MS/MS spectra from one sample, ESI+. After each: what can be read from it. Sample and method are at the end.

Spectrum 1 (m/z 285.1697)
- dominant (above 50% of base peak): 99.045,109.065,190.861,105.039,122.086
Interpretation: The ion is C15H25O5+. This ion alone may not settle the call. Some main peaks are unassigned, so the spectrum may be mixed. Retention 27.8 min. Energy setting: 30.

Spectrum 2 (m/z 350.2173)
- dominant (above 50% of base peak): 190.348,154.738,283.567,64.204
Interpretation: The ion is C16H32NO7+. A better scan would help confirm this. Some main peaks are unassigned, so the spectrum may be mixed. Retention 27.8 min. Energy setting: 30.

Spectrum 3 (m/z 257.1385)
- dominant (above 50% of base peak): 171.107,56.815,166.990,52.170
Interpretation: The ion is C13H21O5+. This ion alone may not settle the call. Some main peaks are unassigned, so the spectrum may be mixed. Retention 27.8 min. Energy setting: 30.

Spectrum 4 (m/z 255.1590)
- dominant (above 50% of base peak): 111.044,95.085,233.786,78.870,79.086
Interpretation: The ion is C14H23O4+. A better scan would help confirm this. Some main peaks are unassigned, so the spectrum may be mixed. The spectrum may be mixed. Retention 27.8 min. Energy setting: 30.

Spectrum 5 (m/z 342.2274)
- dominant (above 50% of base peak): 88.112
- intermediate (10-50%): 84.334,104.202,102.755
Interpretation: Best ion formula, uncertain: C18H32NO5+. This ion alone may not settle the call. The spectrum may be mixed. Retention 27.8 min. Energy setting: 30.
Fragment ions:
  88.112 C5H14N+

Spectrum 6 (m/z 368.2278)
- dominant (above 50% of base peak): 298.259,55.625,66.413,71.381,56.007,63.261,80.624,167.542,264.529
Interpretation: Best ion formula, uncertain: C16H34NO8+. This ion alone may not settle the call. Some main peaks are unassigned, so the spectrum may be mixed. Retention 27.8 min. Energy setting: 30.

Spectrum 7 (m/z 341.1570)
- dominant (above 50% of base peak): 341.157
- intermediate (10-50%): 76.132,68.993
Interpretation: The ion is C15H26NaO7+. This ion alone may not settle the call. The spectrum may be mixed. Retention 27.8 min. Energy setting: 30.

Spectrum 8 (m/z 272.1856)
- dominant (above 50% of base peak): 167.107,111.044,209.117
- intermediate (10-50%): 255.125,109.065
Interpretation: Best ion formula, uncertain: C14H26NO4+. The spectrum may be mixed. Retention 27.8 min. Energy setting: 30.
Fragment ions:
  209.117 C12H17O3+ loss of C2H9NO
  167.107 C10H15O2+
  111.044 C6H7O2+
  109.065 C7H9O+

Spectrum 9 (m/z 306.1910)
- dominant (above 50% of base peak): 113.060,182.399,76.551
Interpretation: Best ion formula, uncertain: C14H28NO6+. A better scan would help confirm this. Some main peaks are unassigned, so the spectrum may be mixed. Retention 27.8 min. Energy setting: 30.

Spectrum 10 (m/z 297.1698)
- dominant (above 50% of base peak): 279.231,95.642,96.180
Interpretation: Best ion formula, uncertain: C16H25O5+. This ion alone may not settle the call. Some main peaks are unassigned, so the spectrum may be mixed. The spectrum may be mixed. Retention 27.8 min. Energy setting: 30.

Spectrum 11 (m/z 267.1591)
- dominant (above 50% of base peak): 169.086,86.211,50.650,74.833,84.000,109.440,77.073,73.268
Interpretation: Best ion formula, uncertain: C15H23O4+. Some main peaks are unassigned, so the spectrum may be mixed. Retention 27.8 min. Energy setting: 30.

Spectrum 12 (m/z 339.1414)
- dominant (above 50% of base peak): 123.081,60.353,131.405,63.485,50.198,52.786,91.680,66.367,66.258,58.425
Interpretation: The ion is C15H24NaO7+. This ion alone may not settle the call. Some main peaks are unassigned, so the spectrum may be mixed. The spectrum may be mixed. Retention 27.8 min. Energy setting: 30.

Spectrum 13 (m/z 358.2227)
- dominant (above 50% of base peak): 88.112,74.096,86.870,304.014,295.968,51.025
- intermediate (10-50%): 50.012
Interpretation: Best ion formula, uncertain: C18H32NO6+. A better scan would help confirm this. Some main peaks are unassigned, so the spectrum may be mixed. The spectrum may be mixed. Retention 27.8 min. Energy setting: 30.

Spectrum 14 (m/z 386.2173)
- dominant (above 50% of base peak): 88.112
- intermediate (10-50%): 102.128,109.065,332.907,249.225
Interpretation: Best ion formula, uncertain: C19H32NO7+. The spectrum may be mixed. Retention 27.8 min. Energy setting: 30.
Fragment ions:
  109.065 C7H9O+
  102.128 C6H16N+
  88.112 C5H14N+

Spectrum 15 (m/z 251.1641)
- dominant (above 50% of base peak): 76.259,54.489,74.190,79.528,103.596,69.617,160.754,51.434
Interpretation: Best ion formula, uncertain: C15H23O3+. A better scan would help confirm this. Some main peaks are unassigned, so the spectrum may be mixed. Retention 27.8 min. Energy setting: 30.

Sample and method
Species: Caenorhabditis elegans
MS platform: Thermo Orbitrap ID-X Tribrid
Study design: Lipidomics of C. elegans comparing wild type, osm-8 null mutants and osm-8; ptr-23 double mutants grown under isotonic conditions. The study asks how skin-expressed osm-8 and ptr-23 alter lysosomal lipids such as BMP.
Run details: material: whole worms (day 1 adults); medium: NGM plates with OP50, 51 mM NaCl; genotype: wild type; time: day 1 adult; method: positive mode lipidomics, C18
Title: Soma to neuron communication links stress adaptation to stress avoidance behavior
